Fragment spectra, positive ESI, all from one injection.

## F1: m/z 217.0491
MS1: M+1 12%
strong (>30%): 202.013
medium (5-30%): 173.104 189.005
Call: Best ion formula, uncertain: C12H9O4+. This scan alone may not settle the call. Some main peaks are unassigned, so the spectrum may be mixed. Retention time: 4294 s. Collision energy 35.

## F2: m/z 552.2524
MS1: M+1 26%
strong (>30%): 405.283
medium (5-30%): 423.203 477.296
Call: Ranked ion formulas (unconfirmed): C22H44NNaO11P+ (score 0.09, explains 75%). Retention time: 4294 s. Collision energy 35.

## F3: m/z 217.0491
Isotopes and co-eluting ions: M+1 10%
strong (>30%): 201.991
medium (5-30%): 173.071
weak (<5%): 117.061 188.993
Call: Best ion formula, uncertain: C12H9O4+. This scan alone may not settle the call. Some main peaks are unassigned, so the spectrum may be mixed. Retention time: 4295 s. Collision energy 35.

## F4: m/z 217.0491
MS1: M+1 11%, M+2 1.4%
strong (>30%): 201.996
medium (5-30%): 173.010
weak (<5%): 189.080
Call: Best ion formula, uncertain: C12H9O4+. This scan alone may not settle the call. Some main peaks are unassigned, so the spectrum may be mixed. Retention time: 4297 s. Collision energy 35.

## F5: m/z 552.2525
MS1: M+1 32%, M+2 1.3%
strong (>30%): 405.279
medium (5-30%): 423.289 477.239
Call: Ranked ion formulas (unconfirmed): C30H38N3O5S+ (score 0.08, explains 87%). Retention time: 4297 s. Collision energy 35.

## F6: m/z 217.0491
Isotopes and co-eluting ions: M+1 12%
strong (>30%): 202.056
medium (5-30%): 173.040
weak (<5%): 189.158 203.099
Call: Ion formula C12H9O4+; adduct and structure open. This scan alone may not settle the call. Some main peaks are unassigned, so the spectrum may be mixed. Retention time: 4299 s. Collision energy 35.

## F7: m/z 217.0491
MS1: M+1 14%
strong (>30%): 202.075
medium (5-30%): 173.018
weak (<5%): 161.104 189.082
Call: Ion formula C12H9O4+; adduct and structure open. This scan alone may not settle the call. Some main peaks are unassigned, so the spectrum may be mixed. Retention time: 4301 s. Collision energy 35.

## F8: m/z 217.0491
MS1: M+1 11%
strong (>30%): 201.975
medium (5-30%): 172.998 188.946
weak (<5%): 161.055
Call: Ion formula C12H9O4+; adduct and structure open. This scan alone may not settle the call. Some main peaks are unassigned, so the spectrum may be mixed. Retention time: 4303 s. Collision energy 35.

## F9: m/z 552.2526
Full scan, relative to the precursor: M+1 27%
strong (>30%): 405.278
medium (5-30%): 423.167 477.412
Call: Ranked ion formulas (unconfirmed): C30H38N3O5S+ (score 0.08, explains 75%). Retention time: 4305 s. Collision energy 35.

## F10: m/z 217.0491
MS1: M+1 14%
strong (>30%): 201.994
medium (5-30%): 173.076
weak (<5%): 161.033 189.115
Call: Ion formula C12H9O4+; adduct and structure open. This scan alone may not settle the call. Some main peaks are unassigned, so the spectrum may be mixed. Retention time: 4305 s. Collision energy 35.

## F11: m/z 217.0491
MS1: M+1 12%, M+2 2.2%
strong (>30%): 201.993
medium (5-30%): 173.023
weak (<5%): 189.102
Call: Ion formula C12H9O4+; adduct and structure open. This scan alone may not settle the call. Some main peaks are unassigned, so the spectrum may be mixed. Retention time: 4307 s. Collision energy 35.

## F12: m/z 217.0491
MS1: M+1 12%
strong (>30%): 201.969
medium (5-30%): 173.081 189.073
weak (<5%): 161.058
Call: Ion formula C12H9O4+; adduct and structure open. This scan alone may not settle the call. Some main peaks are unassigned, so the spectrum may be mixed. Retention time: 4308 s. Collision energy 35.

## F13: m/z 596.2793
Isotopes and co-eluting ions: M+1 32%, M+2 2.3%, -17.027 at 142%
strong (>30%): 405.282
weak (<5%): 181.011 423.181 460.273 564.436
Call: Ranked ion formulas (unconfirmed): C32H42N3O6S+ (score 0.13, explains 76%). Retention time: 4309 s. Collision energy 35.

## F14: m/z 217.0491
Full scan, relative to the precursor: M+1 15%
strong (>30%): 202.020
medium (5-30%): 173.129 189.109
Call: Best ion formula, uncertain: C12H9O4+. Some main peaks are unassigned, so the spectrum may be mixed. Retention time: 4311 s. Collision energy 35.

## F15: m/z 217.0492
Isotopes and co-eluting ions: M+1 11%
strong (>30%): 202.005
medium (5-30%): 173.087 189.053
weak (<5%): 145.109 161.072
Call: Ion formula C12H9O4+; adduct and structure open. This scan alone may not settle the call. Some main peaks are unassigned, so the spectrum may be mixed. Retention time: 4313 s. Collision energy 35.

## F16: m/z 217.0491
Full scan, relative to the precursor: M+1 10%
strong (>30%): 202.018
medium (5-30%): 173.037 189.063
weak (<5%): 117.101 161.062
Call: Ion formula C12H9O4+; adduct and structure open. This scan alone may not settle the call. Some main peaks are unassigned, so the spectrum may be mixed. Retention time: 4316 s. Collision energy 35.

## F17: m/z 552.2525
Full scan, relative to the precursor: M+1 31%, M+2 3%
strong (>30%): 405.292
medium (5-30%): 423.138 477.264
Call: Ranked ion formulas (unconfirmed): C30H38N3O5S+ (score 0.25, explains 88%). Retention time: 4327 s. Collision energy 35.

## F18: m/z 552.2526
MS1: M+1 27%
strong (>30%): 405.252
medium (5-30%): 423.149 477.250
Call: Ranked ion formulas (unconfirmed): C30H38N3O5S+ (score 0.17, explains 93%). Retention time: 4329 s. Collision energy 35.

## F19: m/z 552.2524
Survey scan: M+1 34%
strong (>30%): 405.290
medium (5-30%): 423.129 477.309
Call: Ranked ion formulas (unconfirmed): C30H38N3O5S+ (score 0.09, explains 73%). Retention time: 4331 s. Collision energy 35.

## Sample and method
Listed for the study as a whole: Petroselinum crispum, blank sample
Mass spectrometer: LTQ-FT (Thermo Fisher Scientific)
This injection: treatment: cultivation shelf grown, 34S labeled; organism: Petroselinum crispum; cultivar: Paramount; tissue: root
Study: LC-MS analysis of parsley
